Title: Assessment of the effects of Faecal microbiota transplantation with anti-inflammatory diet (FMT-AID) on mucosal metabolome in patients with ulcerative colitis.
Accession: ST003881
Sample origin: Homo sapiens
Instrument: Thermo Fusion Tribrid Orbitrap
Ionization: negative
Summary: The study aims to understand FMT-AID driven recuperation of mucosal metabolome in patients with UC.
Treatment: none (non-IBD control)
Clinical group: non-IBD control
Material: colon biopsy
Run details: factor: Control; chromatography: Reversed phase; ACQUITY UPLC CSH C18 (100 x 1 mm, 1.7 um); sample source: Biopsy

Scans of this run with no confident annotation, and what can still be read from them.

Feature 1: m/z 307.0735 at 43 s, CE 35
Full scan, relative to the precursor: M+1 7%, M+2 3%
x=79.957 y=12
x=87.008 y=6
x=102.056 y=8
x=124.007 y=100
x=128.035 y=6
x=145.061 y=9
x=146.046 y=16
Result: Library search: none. Formula: undetermined.

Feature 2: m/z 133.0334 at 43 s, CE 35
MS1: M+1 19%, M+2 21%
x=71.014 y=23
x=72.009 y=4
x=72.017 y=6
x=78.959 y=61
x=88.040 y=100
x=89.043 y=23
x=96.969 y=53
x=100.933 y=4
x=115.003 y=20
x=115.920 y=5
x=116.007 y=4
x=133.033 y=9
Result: Tentatively Aspartic acid, NC(CC(=O)O)C(=O)O or a related isomer (C4H7NO4, [M-H]-). What was isolated is the M+1 isotope of that ion.

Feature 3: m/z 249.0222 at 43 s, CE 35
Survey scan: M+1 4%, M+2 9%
x=79.957 y=19
x=124.007 y=100 (C2H6NO3S- (C2H7NO3S lost))
Result: Best ion formula, uncertain: C4H13N2O6S2-.

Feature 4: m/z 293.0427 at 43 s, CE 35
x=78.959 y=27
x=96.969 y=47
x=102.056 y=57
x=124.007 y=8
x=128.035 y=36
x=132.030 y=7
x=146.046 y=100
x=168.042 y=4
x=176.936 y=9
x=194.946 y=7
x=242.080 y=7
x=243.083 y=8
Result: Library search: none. Formula: undetermined. The spectrum may be mixed.

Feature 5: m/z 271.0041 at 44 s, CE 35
x=79.957 y=16
x=124.007 y=100 (C2H6NO3S- (C2H6NNaO3S lost))
Result: Best ion formula, uncertain: C4H12N2NaO6S2-. This ion alone may not settle the call. The spectrum may be mixed.

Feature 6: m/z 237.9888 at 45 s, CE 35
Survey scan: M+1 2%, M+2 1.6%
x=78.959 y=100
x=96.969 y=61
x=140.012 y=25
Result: Likely inorganic or metal-containing ion.

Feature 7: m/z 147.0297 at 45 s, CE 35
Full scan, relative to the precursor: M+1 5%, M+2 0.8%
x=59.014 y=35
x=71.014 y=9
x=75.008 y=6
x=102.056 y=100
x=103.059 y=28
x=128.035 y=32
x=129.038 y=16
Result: Composition C5H7O5-; not identified further. Some main peaks are unassigned, so the spectrum may be mixed.

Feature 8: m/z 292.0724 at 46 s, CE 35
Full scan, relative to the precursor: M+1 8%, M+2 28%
x=78.959 y=100
x=96.969 y=88
x=152.995 y=13
x=168.043 y=28
x=176.936 y=19 (CH3ClO6P- (C7H17N lost))
x=194.946 y=12
x=242.080 y=83
Result: [M+Cl]- of C8H20NO6P, probably Glycero-3-phosphocholine, C[N+](C)(C)CCOP(=O)([O-])OCC(O)CO. Class: Glycerophospholipids.
Chance of each structure for C8H20NO6P [M+Cl]-: Glycero-3-phosphocholine, C[N+](C)(C)CCOP(=O)([O-])OCC(O)CO (0.85) | other (0.15)

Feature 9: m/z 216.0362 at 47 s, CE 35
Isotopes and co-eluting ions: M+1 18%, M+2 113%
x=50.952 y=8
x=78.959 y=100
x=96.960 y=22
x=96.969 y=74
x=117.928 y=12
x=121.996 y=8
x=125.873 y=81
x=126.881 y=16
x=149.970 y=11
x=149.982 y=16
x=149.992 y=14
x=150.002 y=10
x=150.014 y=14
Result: Composition C5H12O7P-; not identified further. What was isolated is the M+1 isotope of that ion.

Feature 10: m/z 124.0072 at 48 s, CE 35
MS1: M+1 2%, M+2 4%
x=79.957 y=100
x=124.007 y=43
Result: Best structure, with high confidence: Taurine, NCCS(=O)(=O)O (C2H7NO3S, [M-H]-). Class: Organic sulfonic acids and derivatives.
Chance of each structure for C2H7NO3S [M-H]-: Taurine, NCCS(=O)(=O)O (0.97) | other (0.03)

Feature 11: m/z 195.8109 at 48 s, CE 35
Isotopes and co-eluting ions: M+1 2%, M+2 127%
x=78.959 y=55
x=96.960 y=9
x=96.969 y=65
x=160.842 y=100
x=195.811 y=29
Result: Likely inorganic or metal-containing ion.

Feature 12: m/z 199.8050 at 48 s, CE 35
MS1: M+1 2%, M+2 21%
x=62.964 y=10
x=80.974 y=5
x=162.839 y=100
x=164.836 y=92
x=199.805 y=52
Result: Likely inorganic or metal-containing ion. This scan alone may not settle the call.

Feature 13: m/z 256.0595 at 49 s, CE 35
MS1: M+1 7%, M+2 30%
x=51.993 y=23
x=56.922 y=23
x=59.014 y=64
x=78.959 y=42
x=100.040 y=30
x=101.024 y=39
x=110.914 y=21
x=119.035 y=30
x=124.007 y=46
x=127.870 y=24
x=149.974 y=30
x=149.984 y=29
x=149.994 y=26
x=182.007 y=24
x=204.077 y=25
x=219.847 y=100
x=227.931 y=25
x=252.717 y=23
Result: Best ion formula, uncertain: C8H15ClNO6-. This scan alone may not settle the call. Some main peaks are unassigned, so the spectrum may be mixed.

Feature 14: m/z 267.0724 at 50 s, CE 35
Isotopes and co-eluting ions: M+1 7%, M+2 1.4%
x=57.034 y=5 (C3H5O-)
x=59.014 y=4 (C2H3O2-)
x=78.959 y=4
x=87.008 y=100 (C3H3O3- (C6H12O6 lost))
x=96.969 y=4
x=129.019 y=16 (C5H5O4- (C4H10O5 lost))
Result: Tentatively deamino-beta-neuraminic acid, O=C(O)C1(O)CC(O)C(O)C(C(O)C(O)CO)O1 (C9H16O9, [M-H]-).
Chance of each structure for C9H16O9 [M-H]-: deamino-beta-neuraminic acid, O=C(O)C1(O)CC(O)C(O)C(C(O)C(O)CO)O1 (0.63) | siaX, O=C(O)C(=O)CC(O)C(O)C(O)C(O)C(O)CO (0.18) | other (0.19)

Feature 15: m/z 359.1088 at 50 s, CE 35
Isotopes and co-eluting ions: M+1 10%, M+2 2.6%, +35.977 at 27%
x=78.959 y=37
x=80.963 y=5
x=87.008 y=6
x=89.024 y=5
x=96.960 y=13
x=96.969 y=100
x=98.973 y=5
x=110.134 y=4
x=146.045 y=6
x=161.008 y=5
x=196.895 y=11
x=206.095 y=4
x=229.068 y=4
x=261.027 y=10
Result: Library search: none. Tentative formulas, best first: C16H24O5PS- (57% of fragment height).

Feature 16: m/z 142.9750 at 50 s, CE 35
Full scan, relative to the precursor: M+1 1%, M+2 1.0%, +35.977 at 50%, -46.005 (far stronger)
x=78.959 y=100 (O3P- (CH2O2 + H2O lost))
x=96.969 y=69 (H2O4P- (CH2O2 lost))
Result: Best ion formula, uncertain: CH4O6P-.

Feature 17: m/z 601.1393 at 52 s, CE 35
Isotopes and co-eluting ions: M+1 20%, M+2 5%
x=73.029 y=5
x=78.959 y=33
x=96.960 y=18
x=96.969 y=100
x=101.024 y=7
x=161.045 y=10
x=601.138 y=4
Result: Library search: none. Formula: undetermined.

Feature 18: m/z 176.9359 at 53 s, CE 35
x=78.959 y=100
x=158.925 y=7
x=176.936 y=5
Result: Likely inorganic or metal-containing ion. This scan alone may not settle the call.

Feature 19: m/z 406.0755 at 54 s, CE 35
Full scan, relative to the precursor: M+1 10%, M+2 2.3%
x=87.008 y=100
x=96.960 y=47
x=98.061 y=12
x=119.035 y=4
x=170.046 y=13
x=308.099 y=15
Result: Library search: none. Tentative formulas, best first: C22H16NO5S- (87% of fragment height). If right, neutral C22H17NO5S, [M-H]-. Assuming C22H16NO5S-: peaks explained: 170.046 C7H8NO4-, 119.035 C4H7O4-, 96.960 HO4S-, 87.008 C3H3O3-.
